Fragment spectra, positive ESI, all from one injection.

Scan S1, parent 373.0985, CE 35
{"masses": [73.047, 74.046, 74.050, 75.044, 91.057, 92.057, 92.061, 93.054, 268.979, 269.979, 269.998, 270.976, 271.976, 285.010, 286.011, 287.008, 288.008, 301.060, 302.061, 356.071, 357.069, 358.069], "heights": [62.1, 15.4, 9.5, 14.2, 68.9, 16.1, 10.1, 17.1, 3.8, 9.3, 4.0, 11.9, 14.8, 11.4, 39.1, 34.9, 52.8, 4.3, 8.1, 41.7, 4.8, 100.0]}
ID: Precursor loses NH3 to 356.071. By mass alone: 93.054 C3H9O3+, 75.044 C3H7O2+. Elutes at 3 s.

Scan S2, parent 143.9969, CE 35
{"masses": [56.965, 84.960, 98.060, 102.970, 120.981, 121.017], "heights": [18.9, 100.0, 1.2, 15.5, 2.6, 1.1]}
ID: Likely inorganic or metal-containing ion. (p = 0.80). Elutes at 47 s.

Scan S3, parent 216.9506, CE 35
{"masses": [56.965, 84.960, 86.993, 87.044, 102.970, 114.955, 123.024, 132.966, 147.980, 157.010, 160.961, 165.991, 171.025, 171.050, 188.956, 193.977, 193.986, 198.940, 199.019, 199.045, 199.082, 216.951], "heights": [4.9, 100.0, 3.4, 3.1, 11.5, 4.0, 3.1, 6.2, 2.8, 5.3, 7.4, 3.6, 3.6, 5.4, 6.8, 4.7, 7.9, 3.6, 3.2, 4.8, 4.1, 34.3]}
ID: Likely inorganic or metal-containing ion. (p = 0.80). Elutes at 48 s.

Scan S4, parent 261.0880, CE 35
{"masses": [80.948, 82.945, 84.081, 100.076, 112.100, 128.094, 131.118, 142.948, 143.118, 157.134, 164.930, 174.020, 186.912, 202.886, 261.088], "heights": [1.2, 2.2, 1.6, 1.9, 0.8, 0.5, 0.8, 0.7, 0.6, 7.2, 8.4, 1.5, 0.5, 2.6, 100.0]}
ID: The ion is C8H18N2NaO4S+. Elutes at 58 s.

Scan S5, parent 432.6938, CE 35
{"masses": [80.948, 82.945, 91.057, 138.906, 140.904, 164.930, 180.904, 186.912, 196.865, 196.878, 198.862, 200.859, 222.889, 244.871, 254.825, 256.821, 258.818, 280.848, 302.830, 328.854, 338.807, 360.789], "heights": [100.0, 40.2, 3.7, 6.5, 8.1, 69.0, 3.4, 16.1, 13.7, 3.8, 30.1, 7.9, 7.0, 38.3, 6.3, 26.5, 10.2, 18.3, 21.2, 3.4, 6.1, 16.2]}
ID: Likely inorganic or metal-containing ion. (p = 0.80). Elutes at 59 s.

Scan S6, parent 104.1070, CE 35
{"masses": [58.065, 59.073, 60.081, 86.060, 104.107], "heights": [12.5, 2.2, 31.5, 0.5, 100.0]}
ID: [M]+ of C5H14NO; a weak lead is Choline, C[N+](C)(C)CCO or something close to it. Class: Organonitrogen compounds. (p = 0.62). Elutes at 61 s.
Candidates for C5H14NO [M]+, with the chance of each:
Choline, C[N+](C)(C)CCO: 47%
other: 53%
Peak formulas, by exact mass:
104.107 precursor
60.081 C3H10N+ loss of C2H4O
58.065 C3H8N+ loss of C2H6O

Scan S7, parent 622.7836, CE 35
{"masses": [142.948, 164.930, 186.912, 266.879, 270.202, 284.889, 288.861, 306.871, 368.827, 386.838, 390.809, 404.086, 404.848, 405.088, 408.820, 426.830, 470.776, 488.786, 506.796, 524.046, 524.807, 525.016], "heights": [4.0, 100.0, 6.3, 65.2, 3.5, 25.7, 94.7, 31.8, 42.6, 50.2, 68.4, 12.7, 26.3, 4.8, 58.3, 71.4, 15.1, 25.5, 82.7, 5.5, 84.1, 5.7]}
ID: Likely inorganic or metal-containing ion. (p = 0.80). Elutes at 62 s.

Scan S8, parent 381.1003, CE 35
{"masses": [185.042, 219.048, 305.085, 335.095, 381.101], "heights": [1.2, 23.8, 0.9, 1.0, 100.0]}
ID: [M+Na]+ of C12H22O12; probably Lactobionic acid, O=C(O)C(O)C(O)C(OC1OC(CO)C(O)C(O)C1O)C(O)CO or a near isomer. (p = 0.84). Elutes at 64 s.
Candidates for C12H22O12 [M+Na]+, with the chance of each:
Lactobionic acid, O=C(O)C(O)C(O)C(OC1OC(CO)C(O)C(O)C1O)C(O)CO: 44%
melibionic acid, O=C(O)C(O)C(O)C(O)C(O)COC1OC(CO)C(O)C(O)C1O: 5%
other: 51%
Peak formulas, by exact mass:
381.101 precursor
335.095 C11H20NaO10+ loss of CH2O2
219.048 C6H12NaO7+
185.042 C6H10NaO5+

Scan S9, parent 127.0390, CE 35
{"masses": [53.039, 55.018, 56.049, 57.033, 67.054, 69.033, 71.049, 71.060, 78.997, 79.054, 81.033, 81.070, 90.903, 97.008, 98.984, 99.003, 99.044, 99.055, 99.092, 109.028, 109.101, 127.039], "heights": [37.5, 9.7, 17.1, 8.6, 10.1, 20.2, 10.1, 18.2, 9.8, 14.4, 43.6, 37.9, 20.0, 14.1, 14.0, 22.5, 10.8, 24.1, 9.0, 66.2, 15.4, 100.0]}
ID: The ion is C6H7O3+. The spectrum may be mixed. Elutes at 75 s.

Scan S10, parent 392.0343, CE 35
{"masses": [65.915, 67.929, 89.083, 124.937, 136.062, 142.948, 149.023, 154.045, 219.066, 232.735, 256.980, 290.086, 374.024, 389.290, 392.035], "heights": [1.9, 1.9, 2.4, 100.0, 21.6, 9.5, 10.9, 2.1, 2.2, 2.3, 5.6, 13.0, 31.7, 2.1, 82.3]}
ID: Precursor loses H2O to 374.024. By mass alone: 136.062 C5H6N5+. Elutes at 92 s.

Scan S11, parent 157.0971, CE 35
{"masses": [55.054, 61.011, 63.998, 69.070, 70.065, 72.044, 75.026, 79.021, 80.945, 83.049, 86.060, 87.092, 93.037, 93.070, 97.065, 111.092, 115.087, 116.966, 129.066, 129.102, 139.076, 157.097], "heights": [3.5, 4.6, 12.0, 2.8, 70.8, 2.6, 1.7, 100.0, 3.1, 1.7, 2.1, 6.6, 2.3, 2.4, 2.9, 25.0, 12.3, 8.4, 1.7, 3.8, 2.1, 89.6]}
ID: The ion is C7H13N2O2+. Elutes at 94 s.

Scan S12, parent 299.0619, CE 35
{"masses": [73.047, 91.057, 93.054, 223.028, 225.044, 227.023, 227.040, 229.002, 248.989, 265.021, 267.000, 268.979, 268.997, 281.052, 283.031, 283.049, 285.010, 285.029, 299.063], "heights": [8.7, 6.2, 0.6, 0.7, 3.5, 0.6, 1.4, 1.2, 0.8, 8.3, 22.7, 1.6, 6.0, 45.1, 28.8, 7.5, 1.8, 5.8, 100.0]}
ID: Likely metal adduct ion. (p = 0.52). Elutes at 117 s.

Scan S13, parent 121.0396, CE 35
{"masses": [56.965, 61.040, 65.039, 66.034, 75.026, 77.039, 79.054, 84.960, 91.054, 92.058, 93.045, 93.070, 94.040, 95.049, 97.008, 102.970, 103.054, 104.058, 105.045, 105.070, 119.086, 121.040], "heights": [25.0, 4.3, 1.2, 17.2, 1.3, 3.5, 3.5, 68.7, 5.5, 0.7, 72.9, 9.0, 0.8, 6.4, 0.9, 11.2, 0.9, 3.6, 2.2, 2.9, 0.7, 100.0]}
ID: [M+H-H2O]+ of C6H6N2O2, probably Urocanic acid, O=C(O)C=Cc1cnc[nH]1. Elutes at 120 s.

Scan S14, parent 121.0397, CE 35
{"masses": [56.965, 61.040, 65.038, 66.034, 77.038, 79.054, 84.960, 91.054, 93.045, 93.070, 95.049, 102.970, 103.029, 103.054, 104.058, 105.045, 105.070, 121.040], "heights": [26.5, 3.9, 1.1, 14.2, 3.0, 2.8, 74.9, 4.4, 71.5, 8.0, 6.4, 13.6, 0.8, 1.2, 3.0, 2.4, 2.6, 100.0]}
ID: Best ion formula, uncertain: C6H5N2O+. Elutes at 144 s.

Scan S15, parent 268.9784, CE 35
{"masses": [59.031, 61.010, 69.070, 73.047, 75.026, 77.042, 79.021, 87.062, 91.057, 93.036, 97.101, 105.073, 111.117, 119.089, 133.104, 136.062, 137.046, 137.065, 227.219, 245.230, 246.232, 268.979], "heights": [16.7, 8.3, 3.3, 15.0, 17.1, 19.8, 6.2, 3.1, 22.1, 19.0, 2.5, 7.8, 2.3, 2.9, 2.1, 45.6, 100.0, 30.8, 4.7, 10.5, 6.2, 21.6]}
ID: No annotation. The spectrum may be mixed. Elutes at 236 s.

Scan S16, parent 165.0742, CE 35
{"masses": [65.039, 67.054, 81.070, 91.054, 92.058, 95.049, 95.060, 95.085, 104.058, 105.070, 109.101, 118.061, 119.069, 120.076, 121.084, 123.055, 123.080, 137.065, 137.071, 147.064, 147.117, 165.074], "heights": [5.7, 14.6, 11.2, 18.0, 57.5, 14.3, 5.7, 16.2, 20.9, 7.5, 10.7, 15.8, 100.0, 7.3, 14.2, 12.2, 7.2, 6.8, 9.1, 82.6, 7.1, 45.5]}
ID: Precursor loses H2O to 147.064, CO2 to 121.084, CH2O2 to 119.069. By mass alone: 105.070 C8H9+, 95.085 C7H11+, 95.060 C5H7N2+, 91.054 C7H7+, 81.070 C6H9+, 67.054 C5H7+, 65.039 C5H5+. Elutes at 253 s.

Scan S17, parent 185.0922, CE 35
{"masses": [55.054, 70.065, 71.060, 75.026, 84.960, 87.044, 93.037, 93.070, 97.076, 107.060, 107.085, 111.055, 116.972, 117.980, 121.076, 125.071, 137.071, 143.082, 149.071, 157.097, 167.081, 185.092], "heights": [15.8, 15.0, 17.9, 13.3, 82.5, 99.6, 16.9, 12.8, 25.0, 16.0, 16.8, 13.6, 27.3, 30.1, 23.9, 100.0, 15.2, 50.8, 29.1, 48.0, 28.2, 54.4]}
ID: Best ion formula, uncertain: C8H13N2O3+. (p = 0.83). Elutes at 287 s.
Peak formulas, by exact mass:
185.092 precursor
167.081 C8H11N2O2+ loss of H2O
157.097 C7H13N2O2+ loss of CO
149.071 C8H9N2O+ loss of 2 H2O
143.082 C6H11N2O2+ loss of C2H2O
137.071 C7H9N2O+ loss of CH4O2
125.071 C6H9N2O+ loss of C2H4O2
121.076 C7H9N2+ loss of CH2O2 + H2O
111.055 C5H7N2O+ loss of C3H6O2
107.060 C6H7N2+ loss of C2H6O3
97.076 C5H9N2+ loss of C3H4O3
93.070 C7H9+ loss of CH4N2O3
87.044 C4H7O2+ loss of C4H6N2O
71.060 C3H7N2+
70.065 C4H8N+
55.054 C4H7+

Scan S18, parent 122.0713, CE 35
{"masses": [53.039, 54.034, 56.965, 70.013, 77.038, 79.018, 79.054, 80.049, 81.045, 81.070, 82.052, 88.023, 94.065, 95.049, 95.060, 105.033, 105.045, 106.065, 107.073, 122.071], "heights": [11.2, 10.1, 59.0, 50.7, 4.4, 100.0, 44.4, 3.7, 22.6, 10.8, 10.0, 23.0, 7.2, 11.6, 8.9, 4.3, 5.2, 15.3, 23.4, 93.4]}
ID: The ion is C6H8N3+. Another ion of the same compound would help confirm this. The spectrum may be mixed. Elutes at 333 s.

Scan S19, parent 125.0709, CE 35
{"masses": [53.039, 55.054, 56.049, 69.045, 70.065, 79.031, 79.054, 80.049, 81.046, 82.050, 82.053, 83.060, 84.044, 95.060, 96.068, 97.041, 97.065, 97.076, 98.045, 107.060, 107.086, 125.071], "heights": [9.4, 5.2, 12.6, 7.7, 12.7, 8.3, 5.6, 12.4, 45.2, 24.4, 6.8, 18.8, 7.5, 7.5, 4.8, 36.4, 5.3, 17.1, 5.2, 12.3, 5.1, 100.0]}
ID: The ion is C6H9N2O+. The spectrum may be mixed. Elutes at 365 s.

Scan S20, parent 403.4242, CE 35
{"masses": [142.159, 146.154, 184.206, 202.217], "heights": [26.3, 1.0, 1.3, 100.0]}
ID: C24H55N2O2+; most likely C12H27NO as [2M+H]+. No structure assigned. Another ion of the same compound would help confirm this. (p = 0.89). Elutes at 367 s.
Peak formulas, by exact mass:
202.217 C12H28NO+
142.159 C9H20N+

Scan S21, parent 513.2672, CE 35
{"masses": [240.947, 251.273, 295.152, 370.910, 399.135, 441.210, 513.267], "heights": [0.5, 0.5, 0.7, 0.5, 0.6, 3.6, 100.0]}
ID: [M+Na]+ of C24H42O10, probably O=C(CCCCC(=O)OCCCCOC(=O)CCCCC(=O)OCCCCO)OCCCCO. Class: Carboxylic acids and derivatives. Another ion of the same compound would help confirm this. (p = 0.73). Elutes at 427 s.
Peak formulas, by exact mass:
513.267 precursor
295.152 C14H24NaO5+
251.273 C18H35+

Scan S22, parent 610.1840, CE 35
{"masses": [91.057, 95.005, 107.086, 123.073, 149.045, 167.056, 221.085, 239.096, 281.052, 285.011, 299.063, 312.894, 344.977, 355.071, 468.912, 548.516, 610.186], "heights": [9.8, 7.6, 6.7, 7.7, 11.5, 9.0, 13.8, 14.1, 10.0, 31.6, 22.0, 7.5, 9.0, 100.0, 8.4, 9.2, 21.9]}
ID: Likely siloxane background ion. (p = 0.95). Elutes at 429 s.

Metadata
Sample origin: Homo sapiens
MS platform: Thermo Orbitrap Fusion Lumos Tribrid
Material: pre-infusion CD19 CAR-T cells
Method: reversed-phase positive mode
Clinical group: leukemia
This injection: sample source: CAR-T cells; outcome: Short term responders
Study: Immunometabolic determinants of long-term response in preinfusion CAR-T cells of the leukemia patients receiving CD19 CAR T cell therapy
